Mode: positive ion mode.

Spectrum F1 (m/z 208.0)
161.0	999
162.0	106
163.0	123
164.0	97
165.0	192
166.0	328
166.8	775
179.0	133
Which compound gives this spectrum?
Likely inorganic or metal-containing ion. A better scan would help confirm this. Confidence 0.74. Observed at 9.5 min.

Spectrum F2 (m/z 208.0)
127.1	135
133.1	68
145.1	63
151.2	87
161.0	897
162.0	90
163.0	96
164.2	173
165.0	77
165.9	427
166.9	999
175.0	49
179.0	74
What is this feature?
Likely inorganic or metal-containing ion. A better scan would help confirm this. Confidence 0.78. Observed at 9.6 min.

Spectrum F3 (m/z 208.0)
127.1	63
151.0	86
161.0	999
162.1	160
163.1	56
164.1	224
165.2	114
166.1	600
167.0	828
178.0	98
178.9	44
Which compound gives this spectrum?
Likely inorganic or metal-containing ion. A better scan would help confirm this. Confidence 0.78. Observed at 9.6 min.

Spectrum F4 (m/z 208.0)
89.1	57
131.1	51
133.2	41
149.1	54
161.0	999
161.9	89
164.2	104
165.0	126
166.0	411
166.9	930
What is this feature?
Likely inorganic or metal-containing ion. A better scan would help confirm this. Confidence 0.78. Observed at 9.6 min.

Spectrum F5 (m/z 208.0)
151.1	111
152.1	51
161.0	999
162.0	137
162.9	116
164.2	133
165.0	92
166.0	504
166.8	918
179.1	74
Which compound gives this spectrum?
Likely inorganic or metal-containing ion. A better scan would help confirm this. Confidence 0.78. Observed at 9.6 min.

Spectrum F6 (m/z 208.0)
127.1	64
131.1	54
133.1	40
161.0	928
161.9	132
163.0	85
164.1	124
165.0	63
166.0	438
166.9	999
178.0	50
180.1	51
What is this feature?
Likely inorganic or metal-containing ion. A better scan would help confirm this. Confidence 0.78. Observed at 9.6 min.

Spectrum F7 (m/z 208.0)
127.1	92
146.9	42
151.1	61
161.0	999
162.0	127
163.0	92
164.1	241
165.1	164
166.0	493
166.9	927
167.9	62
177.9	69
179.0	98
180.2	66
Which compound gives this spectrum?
Likely inorganic or metal-containing ion. A better scan would help confirm this. Confidence 0.78. Observed at 9.7 min.

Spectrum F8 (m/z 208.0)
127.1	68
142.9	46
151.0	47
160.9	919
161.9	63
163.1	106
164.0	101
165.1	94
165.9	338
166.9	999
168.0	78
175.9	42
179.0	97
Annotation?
Likely inorganic or metal-containing ion. A better scan would help confirm this. Confidence 0.78. Observed at 9.7 min.

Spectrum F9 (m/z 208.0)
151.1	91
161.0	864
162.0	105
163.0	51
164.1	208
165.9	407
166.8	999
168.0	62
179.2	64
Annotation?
Likely inorganic or metal-containing ion. Confidence 0.80. Observed at 9.7 min.

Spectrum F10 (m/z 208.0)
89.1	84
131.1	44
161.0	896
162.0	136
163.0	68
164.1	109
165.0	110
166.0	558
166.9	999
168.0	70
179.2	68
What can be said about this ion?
Likely inorganic or metal-containing ion. A better scan would help confirm this. Confidence 0.78. Observed at 9.7 min.

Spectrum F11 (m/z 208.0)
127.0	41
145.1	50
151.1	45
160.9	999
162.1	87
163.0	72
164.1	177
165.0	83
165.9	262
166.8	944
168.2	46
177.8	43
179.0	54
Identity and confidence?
Likely inorganic or metal-containing ion. A better scan would help confirm this. Confidence 0.78. Observed at 9.7 min.

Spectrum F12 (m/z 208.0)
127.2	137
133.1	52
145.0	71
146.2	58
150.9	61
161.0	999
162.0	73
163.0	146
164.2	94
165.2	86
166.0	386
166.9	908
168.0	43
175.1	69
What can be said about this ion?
Likely inorganic or metal-containing ion. A better scan would help confirm this. Confidence 0.78. Observed at 9.8 min.

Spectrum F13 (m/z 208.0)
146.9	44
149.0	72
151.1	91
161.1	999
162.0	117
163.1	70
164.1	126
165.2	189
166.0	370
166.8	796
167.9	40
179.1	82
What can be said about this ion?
Likely inorganic or metal-containing ion. A better scan would help confirm this. Confidence 0.76. Observed at 9.8 min.

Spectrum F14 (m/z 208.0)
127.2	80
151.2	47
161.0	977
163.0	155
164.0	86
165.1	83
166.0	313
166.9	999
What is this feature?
Likely inorganic or metal-containing ion. A better scan would help confirm this. Confidence 0.78. Observed at 9.8 min.

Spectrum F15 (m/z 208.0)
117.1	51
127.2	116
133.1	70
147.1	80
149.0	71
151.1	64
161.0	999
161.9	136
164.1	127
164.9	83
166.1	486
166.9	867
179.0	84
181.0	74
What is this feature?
Likely inorganic or metal-containing ion. A better scan would help confirm this. Confidence 0.78. Observed at 9.8 min.

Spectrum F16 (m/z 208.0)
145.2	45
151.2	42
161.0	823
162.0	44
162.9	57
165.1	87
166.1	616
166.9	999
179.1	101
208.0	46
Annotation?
Likely inorganic or metal-containing ion. A better scan would help confirm this. Confidence 0.78. Observed at 9.9 min.

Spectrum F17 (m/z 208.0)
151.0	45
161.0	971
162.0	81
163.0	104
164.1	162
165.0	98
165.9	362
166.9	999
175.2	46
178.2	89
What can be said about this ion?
Likely inorganic or metal-containing ion. A better scan would help confirm this. Confidence 0.74. Observed at 9.9 min.

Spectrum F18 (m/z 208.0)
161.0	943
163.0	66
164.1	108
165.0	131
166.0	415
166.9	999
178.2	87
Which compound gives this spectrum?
Likely inorganic or metal-containing ion. A better scan would help confirm this. Confidence 0.71. Observed at 9.9 min.

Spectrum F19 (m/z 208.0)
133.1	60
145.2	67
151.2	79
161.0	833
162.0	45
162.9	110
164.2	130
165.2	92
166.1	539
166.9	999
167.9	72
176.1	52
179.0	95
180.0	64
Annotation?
Likely inorganic or metal-containing ion. A better scan would help confirm this. Confidence 0.78. Observed at 10.0 min.

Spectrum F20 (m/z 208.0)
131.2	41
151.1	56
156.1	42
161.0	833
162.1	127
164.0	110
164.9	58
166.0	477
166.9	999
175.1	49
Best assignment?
Likely inorganic or metal-containing ion. Confidence 0.80. Observed at 10.0 min.

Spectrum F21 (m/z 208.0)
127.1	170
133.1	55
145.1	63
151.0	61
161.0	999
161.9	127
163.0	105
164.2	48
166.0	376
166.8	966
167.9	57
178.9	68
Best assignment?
Likely inorganic or metal-containing ion. A better scan would help confirm this. Confidence 0.78. Observed at 10.0 min.

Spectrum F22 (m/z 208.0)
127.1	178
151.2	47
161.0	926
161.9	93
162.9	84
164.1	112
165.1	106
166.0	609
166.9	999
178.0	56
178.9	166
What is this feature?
Likely inorganic or metal-containing ion. Confidence 0.80. Observed at 10.0 min.

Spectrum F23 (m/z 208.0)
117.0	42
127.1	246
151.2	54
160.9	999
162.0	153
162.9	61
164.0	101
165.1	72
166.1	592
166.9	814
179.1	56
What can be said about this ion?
Likely inorganic or metal-containing ion. A better scan would help confirm this. Confidence 0.77. Observed at 10.0 min.

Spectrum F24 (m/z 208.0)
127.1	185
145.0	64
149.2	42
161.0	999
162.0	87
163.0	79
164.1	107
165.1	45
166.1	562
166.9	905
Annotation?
Likely inorganic or metal-containing ion. A better scan would help confirm this. Confidence 0.78. Observed at 10.1 min.

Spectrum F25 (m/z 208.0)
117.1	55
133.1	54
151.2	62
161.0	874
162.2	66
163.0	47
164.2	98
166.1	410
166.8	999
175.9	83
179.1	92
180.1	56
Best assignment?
Likely inorganic or metal-containing ion. A better scan would help confirm this. Confidence 0.78. Observed at 10.1 min.

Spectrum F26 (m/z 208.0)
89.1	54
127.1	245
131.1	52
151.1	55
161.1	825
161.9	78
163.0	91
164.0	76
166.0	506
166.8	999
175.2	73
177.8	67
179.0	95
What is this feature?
Likely inorganic or metal-containing ion. A better scan would help confirm this. Confidence 0.78. Observed at 10.1 min.

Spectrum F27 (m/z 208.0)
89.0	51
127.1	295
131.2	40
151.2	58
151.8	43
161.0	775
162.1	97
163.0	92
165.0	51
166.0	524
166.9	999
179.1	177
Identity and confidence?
Likely inorganic or metal-containing ion. A better scan would help confirm this. Confidence 0.78. Observed at 10.2 min.

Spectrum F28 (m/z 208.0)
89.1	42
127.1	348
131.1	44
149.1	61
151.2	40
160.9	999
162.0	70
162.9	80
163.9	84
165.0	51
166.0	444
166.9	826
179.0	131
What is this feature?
Likely inorganic or metal-containing ion. A better scan would help confirm this. Confidence 0.78. Observed at 10.2 min.

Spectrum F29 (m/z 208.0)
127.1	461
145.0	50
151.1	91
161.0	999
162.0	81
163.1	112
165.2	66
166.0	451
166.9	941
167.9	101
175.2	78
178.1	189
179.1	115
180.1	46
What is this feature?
Likely inorganic or metal-containing ion. A better scan would help confirm this. Confidence 0.78. Observed at 10.2 min.

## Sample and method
Species: Thalassiosira pseudonana
Mass spectrometer: Thermo Scientific LTQ FT Ultra
Run details: extract: 90:10 water:acetonitrile; method: reverse phase LC, LTQ FT Ultra, ESI positive
Title: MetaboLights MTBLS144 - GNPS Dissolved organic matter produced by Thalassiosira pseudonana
